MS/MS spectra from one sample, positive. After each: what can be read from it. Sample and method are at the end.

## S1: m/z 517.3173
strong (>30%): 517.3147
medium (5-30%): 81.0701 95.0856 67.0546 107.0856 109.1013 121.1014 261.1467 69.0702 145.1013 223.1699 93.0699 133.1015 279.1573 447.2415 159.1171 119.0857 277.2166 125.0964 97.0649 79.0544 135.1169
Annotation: Fragments with one fitting formula: 159.1171 C12H15+, 145.1013 C11H13+, 135.1169 C10H15+, 133.1015 C10H13+, 125.0964 C8H13O+, 121.1014 C9H13+, 119.0857 C9H11+, 109.1013 C8H13+, 107.0856 C8H11+, 97.0649 C6H9O+, 95.0856 C7H11+, 93.0699 C7H9+, 81.0701 C6H9+, 79.0544 C6H7+, 69.0702 C5H9+, 67.0546 C5H7+. Ranked ion formulas (unconfirmed): C31H41N4O3+ (score 0.10, explains 100%). Observed at 4.7 min.

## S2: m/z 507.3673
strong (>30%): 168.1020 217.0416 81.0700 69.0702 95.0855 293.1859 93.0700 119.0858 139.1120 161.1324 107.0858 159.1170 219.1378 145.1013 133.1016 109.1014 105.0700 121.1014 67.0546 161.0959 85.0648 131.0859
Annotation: Ion formula C30H51O6+; adduct and structure open. Observed at 4.6 min.
Annotated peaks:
219.1378 C14H19O2+
161.1324 C12H17+
161.0959 C11H13O+
159.1170 C12H15+
145.1013 C11H13+
139.1120 C9H15O+
133.1016 C10H13+
131.0859 C10H11+
121.1014 C9H13+
119.0858 C9H11+
109.1014 C8H13+
107.0858 C8H11+
105.0700 C8H9+
95.0855 C7H11+
93.0700 C7H9+
85.0648 C5H9O+
81.0700 C6H9+
69.0702 C5H9+
67.0546 C5H7+

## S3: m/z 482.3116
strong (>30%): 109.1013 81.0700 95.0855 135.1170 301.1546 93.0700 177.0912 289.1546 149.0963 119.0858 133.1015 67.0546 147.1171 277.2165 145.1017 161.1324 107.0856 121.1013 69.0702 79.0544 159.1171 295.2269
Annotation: Ranked ion formulas (unconfirmed): C26H44NO7+ (score 0.74, explains 90%). If C26H44NO7+: peaks explained: 295.2269 C18H31O3+, 277.2165 C18H29O2+, 177.0912 C11H13O2+, 161.1324 C12H17+, 159.1171 C12H15+, 149.0963 C10H13O+, 147.1171 C11H15+, 145.1017 C11H13+, 135.1170 C10H15+, 133.1015 C10H13+, 121.1013 C9H13+, 119.0858 C9H11+, 109.1013 C8H13+, 107.0856 C8H11+, 95.0855 C7H11+, 93.0700 C7H9+, 81.0700 C6H9+, 79.0544 C6H7+, 69.0702 C5H9+, 67.0546 C5H7+. Observed at 4.7 min.

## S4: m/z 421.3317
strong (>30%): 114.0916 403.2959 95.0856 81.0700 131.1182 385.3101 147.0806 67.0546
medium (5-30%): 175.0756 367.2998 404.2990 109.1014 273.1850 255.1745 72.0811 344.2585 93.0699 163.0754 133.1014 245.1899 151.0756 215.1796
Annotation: Precursor loses 2 H2O to 385.3101, 3 H2O to 367.2998. Fragments with one fitting formula: 133.1014 C10H13+, 131.1182 C6H15N2O+, 114.0916 C6H12NO+, 109.1014 C8H13+, 95.0856 C7H11+, 93.0699 C7H9+, 81.0700 C6H9+, 72.0811 C4H10N+, 67.0546 C5H7+. Observed at 4.5 min.

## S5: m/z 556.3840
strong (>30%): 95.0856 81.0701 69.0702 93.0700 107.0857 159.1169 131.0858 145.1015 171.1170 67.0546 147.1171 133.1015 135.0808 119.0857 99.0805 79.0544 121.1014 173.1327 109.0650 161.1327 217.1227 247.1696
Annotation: Ion C30H54NO8+, likely [M+NH4]+ of C30H50O8; structure open. Observed at 4.5 min.
Candidates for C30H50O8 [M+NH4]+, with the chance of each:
CCC(O)C(C)C1OC1CC(C)C=CC=C(C)C1OC(=O)CC(O)CCC(C)(O)C(OC(C)=O)CCC1C: 0.09
5-O-mycarosyltylactone, CCC1CC(C)C(=O)C=CC(C)=CC(C)C(CC)OC(=O)CC(O)C(C)C1OC1CC(C)(O)C(O)C(C)O1: 0.04
other: 0.87
Annotated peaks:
247.1696 C16H23O2+
217.1227 C14H17O2+
173.1327 C13H17+
171.1170 C13H15+
161.1327 C12H17+
159.1169 C12H15+
147.1171 C11H15+
145.1015 C11H13+
135.0808 C9H11O+
133.1015 C10H13+
131.0858 C10H11+
121.1014 C9H13+
119.0857 C9H11+
109.0650 C7H9O+
107.0857 C8H11+
99.0805 C6H11O+
95.0856 C7H11+
93.0700 C7H9+
81.0701 C6H9+
79.0544 C6H7+
69.0702 C5H9+
67.0546 C5H7+

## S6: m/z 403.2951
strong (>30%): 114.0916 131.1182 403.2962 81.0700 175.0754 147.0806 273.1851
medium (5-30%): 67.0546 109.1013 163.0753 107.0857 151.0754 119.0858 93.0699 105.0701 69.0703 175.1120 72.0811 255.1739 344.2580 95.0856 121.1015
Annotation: Tentative composition C24H39N2O3+. Observed at 4.6 min.
Annotated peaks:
403.2962 C24H39N2O3+ (precursor)
344.2580 C22H34NO2+ loss of C2H5NO
273.1851 C18H25O2+
255.1739 C18H23O+
175.1120 C12H15O+
175.0754 C11H11O2+
163.0753 C10H11O2+
151.0754 C9H11O2+
147.0806 C10H11O+
131.1182 C6H15N2O+
121.1015 C9H13+
119.0858 C9H11+
114.0916 C6H12NO+
109.1013 C8H13+
107.0857 C8H11+
105.0701 C8H9+
95.0856 C7H11+
93.0699 C7H9+
81.0700 C6H9+
72.0811 C4H10N+
69.0703 C5H9+
67.0546 C5H7+

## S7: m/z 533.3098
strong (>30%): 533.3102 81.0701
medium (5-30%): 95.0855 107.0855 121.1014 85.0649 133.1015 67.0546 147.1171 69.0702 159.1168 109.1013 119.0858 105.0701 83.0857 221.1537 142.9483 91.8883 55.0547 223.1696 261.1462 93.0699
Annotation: Fragments with one fitting formula: 159.1168 C12H15+, 147.1171 C11H15+, 133.1015 C10H13+, 121.1014 C9H13+, 119.0858 C9H11+, 109.1013 C8H13+, 107.0855 C8H11+, 105.0701 C8H9+, 95.0855 C7H11+, 93.0699 C7H9+, 85.0649 C5H9O+, 83.0857 C6H11+, 81.0701 C6H9+, 69.0702 C5H9+, 67.0546 C5H7+, 55.0547 C4H7+. Ranked ion formulas (unconfirmed): C30H45O8+ (score 0.23, explains 87%); C28H46NaO8+ (score 0.11, explains 91%). Observed at 4.5 min.

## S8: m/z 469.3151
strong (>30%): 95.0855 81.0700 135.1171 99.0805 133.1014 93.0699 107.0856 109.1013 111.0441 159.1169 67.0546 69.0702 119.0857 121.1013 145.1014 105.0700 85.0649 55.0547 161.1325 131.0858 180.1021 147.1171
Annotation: Tentative composition C26H45O7+. This ion alone may not settle the call. Observed at 4.5 min.
Annotated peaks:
161.1325 C12H17+
159.1169 C12H15+
147.1171 C11H15+
145.1014 C11H13+
135.1171 C10H15+
133.1014 C10H13+
131.0858 C10H11+
121.1013 C9H13+
119.0857 C9H11+
111.0441 C6H7O2+
109.1013 C8H13+
107.0856 C8H11+
105.0700 C8H9+
99.0805 C6H11O+
95.0855 C7H11+
93.0699 C7H9+
85.0649 C5H9O+
81.0700 C6H9+
69.0702 C5H9+
67.0546 C5H7+
55.0547 C4H7+

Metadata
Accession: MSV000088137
